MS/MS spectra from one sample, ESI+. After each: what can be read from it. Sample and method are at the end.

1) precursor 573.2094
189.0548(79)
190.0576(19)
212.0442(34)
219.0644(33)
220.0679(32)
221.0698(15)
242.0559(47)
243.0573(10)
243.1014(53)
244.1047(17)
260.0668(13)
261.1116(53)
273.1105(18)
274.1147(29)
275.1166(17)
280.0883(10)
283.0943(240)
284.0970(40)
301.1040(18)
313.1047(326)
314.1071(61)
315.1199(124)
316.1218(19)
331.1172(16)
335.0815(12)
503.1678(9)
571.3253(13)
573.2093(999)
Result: Best ion formula, uncertain: C31H34NaO9+. Another ion of the same compound would help confirm this. RT 7.1 min.
Annotated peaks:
m/z 189.0548 C11H9O3+
m/z 212.0442 C11H9NaO3+•
m/z 219.0644 C12H11O4+
m/z 243.1014 C15H15O3+
m/z 261.1116 C15H17O4+
m/z 283.0943 C15H16NaO4+
m/z 301.1040 C15H18NaO5+
m/z 313.1047 C16H18NaO5+
m/z 315.1199 C16H20NaO5+
m/z 331.1172 C18H19O6+
m/z 573.2093 C31H34NaO9+ precursor

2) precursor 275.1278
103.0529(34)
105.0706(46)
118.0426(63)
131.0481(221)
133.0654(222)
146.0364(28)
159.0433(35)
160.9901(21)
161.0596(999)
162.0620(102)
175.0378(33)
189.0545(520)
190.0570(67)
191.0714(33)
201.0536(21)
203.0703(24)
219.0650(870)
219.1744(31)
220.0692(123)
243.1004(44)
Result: Ion C16H19O4+, likely [M+H]+ of C16H18O4; structure open. Class: Coumarins and derivatives. RT 6.8 min.
Annotated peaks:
m/z 105.0706 C8H9+ loss of C8H10O4
m/z 131.0481 C9H7O+ loss of C7H12O3
m/z 133.0654 C9H9O+ loss of C7H10O3
m/z 161.0596 C10H9O2+ loss of C6H10O2
m/z 189.0545 C11H9O3+ loss of C5H10O
m/z 219.0650 C12H11O4+ loss of C4H8
m/z 243.1004 C15H15O3+ loss of CH4O

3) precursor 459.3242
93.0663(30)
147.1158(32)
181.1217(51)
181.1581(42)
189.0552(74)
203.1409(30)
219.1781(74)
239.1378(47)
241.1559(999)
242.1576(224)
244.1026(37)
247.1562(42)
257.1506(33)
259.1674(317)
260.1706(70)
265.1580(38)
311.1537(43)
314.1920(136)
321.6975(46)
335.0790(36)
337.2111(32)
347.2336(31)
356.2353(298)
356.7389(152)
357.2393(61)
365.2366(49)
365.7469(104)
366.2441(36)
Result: Best ion formula, uncertain: C30H44NaO2+. Another ion of the same compound would help confirm this. RT 6.8 min.
Annotated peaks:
m/z 181.1217 C11H17O2+
m/z 181.1581 C12H21O+
m/z 241.1559 C15H22NaO+
m/z 259.1674 C15H24NaO2+

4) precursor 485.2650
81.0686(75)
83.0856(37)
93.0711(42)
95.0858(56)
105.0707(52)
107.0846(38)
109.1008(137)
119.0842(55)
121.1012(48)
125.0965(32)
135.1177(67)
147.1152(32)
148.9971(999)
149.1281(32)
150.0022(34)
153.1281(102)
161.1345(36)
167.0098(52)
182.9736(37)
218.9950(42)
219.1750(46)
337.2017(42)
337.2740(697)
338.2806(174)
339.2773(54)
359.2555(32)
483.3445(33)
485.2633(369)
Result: Tentatively CCCCCC=CCC=CCCCCCCCC(=O)OCC(O)COP(=O)(O)OCC or a related isomer (C23H43O7P, [M+Na]+). Class: Glycerophospholipids. RT 7.5 min.
Structure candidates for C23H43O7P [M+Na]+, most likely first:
CCCCCC=CCC=CCCCCCCCC(=O)OCC(O)COP(=O)(O)OCC 0.35
CCCCCC=CCC=CCCCCCCCC(=O)OCC(O)COP(=O)(OC)OC (in silico) 0.07
other 0.58
Annotated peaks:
m/z 95.0858 C7H11+
m/z 109.1008 C8H13+
m/z 121.1012 C9H13+
m/z 148.9971 C2H7NaO4P+
m/z 153.1281 C10H17O+
m/z 337.2740 C21H37O3+ loss of C2H6NaO4P
m/z 485.2633 C23H43NaO7P+ precursor

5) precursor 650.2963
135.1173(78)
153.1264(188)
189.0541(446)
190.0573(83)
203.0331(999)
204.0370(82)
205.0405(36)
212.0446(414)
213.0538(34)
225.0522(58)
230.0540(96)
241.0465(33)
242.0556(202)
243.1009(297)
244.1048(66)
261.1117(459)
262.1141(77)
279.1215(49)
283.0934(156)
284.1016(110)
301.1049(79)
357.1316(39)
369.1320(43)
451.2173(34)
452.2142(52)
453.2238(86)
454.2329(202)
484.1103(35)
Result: Ion C36H44NO10+, likely [M+NH4]+ of C36H40O10; structure open. A better scan would help confirm this. RT 7.2 min.
Annotated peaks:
m/z 135.1173 C10H15+
m/z 153.1264 C10H17O+
m/z 189.0541 C11H9O3+
m/z 203.0331 C11H7O4+
m/z 243.1009 C15H15O3+
m/z 261.1117 C15H17O4+
m/z 279.1215 C15H19O5+
m/z 369.1320 C21H21O6+
m/z 454.2329 C27H34O6+•

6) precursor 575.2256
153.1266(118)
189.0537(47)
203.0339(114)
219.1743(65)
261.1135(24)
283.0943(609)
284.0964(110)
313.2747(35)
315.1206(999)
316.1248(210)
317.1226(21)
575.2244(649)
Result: Best ion formula, uncertain: C31H36NaO9+. RT 6.8 min.
Annotated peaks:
m/z 153.1266 C10H17O+
m/z 189.0537 C11H9O3+
m/z 203.0339 C11H7O4+
m/z 219.1743 C15H23O+
m/z 283.0943 C15H16NaO4+
m/z 315.1206 C16H20NaO5+
m/z 575.2244 C31H36NaO9+ precursor

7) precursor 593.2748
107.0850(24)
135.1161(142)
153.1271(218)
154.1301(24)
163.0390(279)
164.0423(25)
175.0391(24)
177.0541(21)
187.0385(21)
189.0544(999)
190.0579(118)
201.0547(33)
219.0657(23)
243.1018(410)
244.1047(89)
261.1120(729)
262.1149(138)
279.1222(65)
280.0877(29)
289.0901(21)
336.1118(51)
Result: Best ion formula, uncertain: C34H41O9+. RT 7.2 min.
Annotated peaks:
m/z 135.1161 C10H15+
m/z 153.1271 C10H17O+
m/z 163.0390 C9H7O3+
m/z 189.0544 C11H9O3+
m/z 243.1018 C15H15O3+
m/z 261.1120 C15H17O4+
m/z 279.1222 C15H19O5+

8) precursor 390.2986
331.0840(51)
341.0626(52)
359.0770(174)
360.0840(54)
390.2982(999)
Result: Composition C22H41NNaO3+; not identified further. Another ion of the same compound would help confirm this. RT 7.6 min.

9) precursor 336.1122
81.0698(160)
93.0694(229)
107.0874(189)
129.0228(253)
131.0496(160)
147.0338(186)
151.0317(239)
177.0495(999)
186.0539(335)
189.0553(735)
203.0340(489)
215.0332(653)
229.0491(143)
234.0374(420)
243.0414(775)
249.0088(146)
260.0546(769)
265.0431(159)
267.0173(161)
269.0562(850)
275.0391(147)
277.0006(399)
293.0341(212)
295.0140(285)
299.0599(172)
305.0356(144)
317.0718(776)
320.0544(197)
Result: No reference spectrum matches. No formula scored well. Low-mass fragments fit 93.0694 C7H9+, 81.0698 C6H9+. RT 7.0 min.

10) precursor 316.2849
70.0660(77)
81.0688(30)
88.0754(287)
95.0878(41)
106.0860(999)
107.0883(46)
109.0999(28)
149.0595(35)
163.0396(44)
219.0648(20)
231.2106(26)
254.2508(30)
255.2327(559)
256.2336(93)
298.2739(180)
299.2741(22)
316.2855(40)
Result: Likely N,N-bis(2-hydroxyethyl)tetradecanamide, CCCCCCCCCCCCCC(=O)N(CCO)CCO or a close isomer (C18H37NO3, [M+H]+). Class: Fatty Acyls. RT 7.1 min.
Structure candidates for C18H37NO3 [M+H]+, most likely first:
N,N-bis(2-hydroxyethyl)tetradecanamide, CCCCCCCCCCCCCC(=O)N(CCO)CCO 0.71
other 0.29
Annotated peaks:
m/z 70.0660 C4H8N+
m/z 88.0754 C4H10NO+
m/z 106.0860 C4H12NO2+
m/z 298.2739 C18H36NO2+ loss of H2O
m/z 316.2855 C18H38NO3+ precursor

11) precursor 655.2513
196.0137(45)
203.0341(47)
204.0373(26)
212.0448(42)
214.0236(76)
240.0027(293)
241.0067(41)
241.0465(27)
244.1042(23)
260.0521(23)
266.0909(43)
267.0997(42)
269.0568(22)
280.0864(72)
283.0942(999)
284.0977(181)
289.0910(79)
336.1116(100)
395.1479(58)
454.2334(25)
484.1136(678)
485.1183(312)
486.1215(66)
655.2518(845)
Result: Ion C36H40NaO10+, likely [M+Na]+ of C36H40O10; structure open. RT 7.0 min.
Structure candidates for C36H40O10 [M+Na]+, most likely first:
COc1ccc2ccc(=O)oc2c1CC1OC2(C=Cc3c(cc4occc4c3OCC=C(C)CCC(O)C(C)(C)O)O2)OC1(C)C (in silico) 0.15
other 0.85
Annotated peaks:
m/z 203.0341 C11H7O4+
m/z 267.0997 C15H16NaO3+
m/z 283.0942 C15H16NaO4+
m/z 289.0910 C12H17O8+
m/z 336.1116 C22H17NaO2+•
m/z 395.1479 C23H23O6+
m/z 484.1136 C26H21NaO8+•
m/z 655.2518 C36H40NaO10+ precursor

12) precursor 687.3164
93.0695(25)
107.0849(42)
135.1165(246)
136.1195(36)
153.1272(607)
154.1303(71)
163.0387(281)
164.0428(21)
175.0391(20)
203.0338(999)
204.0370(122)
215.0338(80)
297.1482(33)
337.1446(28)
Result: Best ion formula, uncertain: C40H47O10+. RT 7.7 min.
Annotated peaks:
m/z 107.0849 C8H11+
m/z 135.1165 C10H15+
m/z 153.1272 C10H17O+
m/z 163.0387 C9H7O3+
m/z 203.0338 C11H7O4+
m/z 215.0338 C12H7O4+

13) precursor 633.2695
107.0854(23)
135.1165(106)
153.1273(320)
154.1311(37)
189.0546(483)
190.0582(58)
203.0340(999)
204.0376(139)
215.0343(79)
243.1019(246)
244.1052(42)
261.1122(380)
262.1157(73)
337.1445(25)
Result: Best ion formula, uncertain: C36H41O10+. RT 7.0 min.
Structure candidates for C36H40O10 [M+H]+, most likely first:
COc1ccc2ccc(=O)oc2c1CC(O)C(C)(C)OC(CCC(C)=CCOc1c2ccoc2cc2oc(=O)ccc12)C(C)(C)O (in silico) 0.13
other 0.87
Annotated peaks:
m/z 135.1165 C10H15+
m/z 153.1273 C10H17O+
m/z 189.0546 C11H9O3+
m/z 203.0340 C11H7O4+
m/z 215.0343 C12H7O4+
m/z 243.1019 C15H15O3+
m/z 261.1122 C15H17O4+

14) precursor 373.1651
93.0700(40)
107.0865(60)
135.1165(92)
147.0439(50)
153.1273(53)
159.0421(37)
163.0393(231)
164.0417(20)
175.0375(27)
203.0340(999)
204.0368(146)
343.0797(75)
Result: [M+H]+ of C21H24O6, probably 6',7'-Dihydroxybergamottin, CC(=CCOc1c2ccoc2cc2oc(=O)ccc12)CCC(O)C(C)(C)O. Class: Coumarins and derivatives. RT 7.1 min.
Structure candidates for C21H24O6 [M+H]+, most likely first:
6',7'-Dihydroxybergamottin, CC(=CCOc1c2ccoc2cc2oc(=O)ccc12)CCC(O)C(C)(C)O 0.71
CC(=CCOc1c2occc2cc2ccc(=O)oc12)CCC(O)C(C)(C)O 0.03
CC(=CCOc1cc(=O)oc2cc3occc3cc12)CCC(O)C(C)(C)O 0.03
other 0.23
Annotated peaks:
m/z 93.0700 C7H9+
m/z 135.1165 C10H15+
m/z 147.0439 C9H7O2+
m/z 153.1273 C10H17O+
m/z 163.0393 C9H7O3+
m/z 203.0340 C11H7O4+ loss of C10H18O2

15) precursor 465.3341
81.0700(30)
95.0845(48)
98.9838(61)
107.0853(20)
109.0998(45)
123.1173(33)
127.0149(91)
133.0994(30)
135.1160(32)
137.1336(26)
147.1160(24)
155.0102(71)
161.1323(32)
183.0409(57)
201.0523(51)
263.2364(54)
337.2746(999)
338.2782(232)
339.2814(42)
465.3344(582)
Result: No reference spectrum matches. Candidate ion formulas, none certain: C29H46NaO3+, score 0.14. RT 7.4 min.

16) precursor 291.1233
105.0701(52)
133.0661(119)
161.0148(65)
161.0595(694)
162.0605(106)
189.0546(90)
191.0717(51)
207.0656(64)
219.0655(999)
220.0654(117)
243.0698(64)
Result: Ion C16H19O5+, likely [M+H]+ of C16H18O5; structure open. Class: Coumarins and derivatives. RT 7.4 min.
Structure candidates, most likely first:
Isosibiricin, COc1cc(OC)c2ccc(=O)oc2c1CC(=O)C(C)C as [M+H]+ 0.10
Sibiricin, COc1cc(OC)c2ccc(=O)oc2c1CC1OC1(C)C as [M+H]+ 0.04
Isomexoticin, COc1cc(OC)c2ccc(=O)oc2c1CC(O)C(C)(C)O as [M+H-H2O]+ 0.03
other 0.83
Annotated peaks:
m/z 105.0701 C8H9+ loss of C8H10O5
m/z 161.0595 C10H9O2+ loss of C6H10O3
m/z 189.0546 C11H9O3+ loss of C5H10O2
m/z 207.0656 C11H11O4+ loss of C5H8O
m/z 219.0655 C12H11O4+ loss of C4H8O

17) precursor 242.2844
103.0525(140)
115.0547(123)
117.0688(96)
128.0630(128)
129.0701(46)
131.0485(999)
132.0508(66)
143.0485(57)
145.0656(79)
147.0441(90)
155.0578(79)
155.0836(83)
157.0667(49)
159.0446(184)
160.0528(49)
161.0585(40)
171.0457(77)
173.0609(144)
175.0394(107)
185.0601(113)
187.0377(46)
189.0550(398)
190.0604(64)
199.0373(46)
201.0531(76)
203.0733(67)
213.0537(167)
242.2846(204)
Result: Best ion formula, uncertain: C16H36N+. Some main peaks are unassigned, so the spectrum may be mixed. RT 7.2 min.

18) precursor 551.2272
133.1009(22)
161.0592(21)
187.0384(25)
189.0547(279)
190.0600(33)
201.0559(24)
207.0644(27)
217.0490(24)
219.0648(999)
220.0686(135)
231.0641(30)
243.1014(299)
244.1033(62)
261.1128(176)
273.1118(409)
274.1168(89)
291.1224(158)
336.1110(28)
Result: Best ion formula, uncertain: C31H35O9+. RT 7.1 min.
Annotated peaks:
m/z 189.0547 C11H9O3+
m/z 219.0648 C12H11O4+
m/z 243.1014 C15H15O3+
m/z 261.1128 C15H17O4+
m/z 273.1118 C16H17O4+
m/z 291.1224 C16H19O5+

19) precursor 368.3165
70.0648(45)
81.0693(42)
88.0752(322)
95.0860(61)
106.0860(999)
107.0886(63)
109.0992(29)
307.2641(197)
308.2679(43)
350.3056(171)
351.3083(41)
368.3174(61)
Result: Tentatively the lipid FA 18:2 amide of diethanolamine (C22H41NO3, [M+H]+). RT 7.6 min.
Annotated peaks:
m/z 70.0648 C4H8N+
m/z 81.0693 C6H9+
m/z 88.0752 C4H10NO+
m/z 95.0860 C7H11+
m/z 106.0860 C4H12NO2+
m/z 350.3056 C22H40NO2+ loss of H2O
m/z 368.3174 C22H42NO3+ precursor

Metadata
Source given for the study: food metagenome
Mass spectrometer: maXis
Method: dilution 1x
Extract: ethanol
Title: GFOP - Food - Plate16 fruit/veg
Keywords: Global FoodOmics, GFOP, food, fruit, vegetable, metabolome
Repository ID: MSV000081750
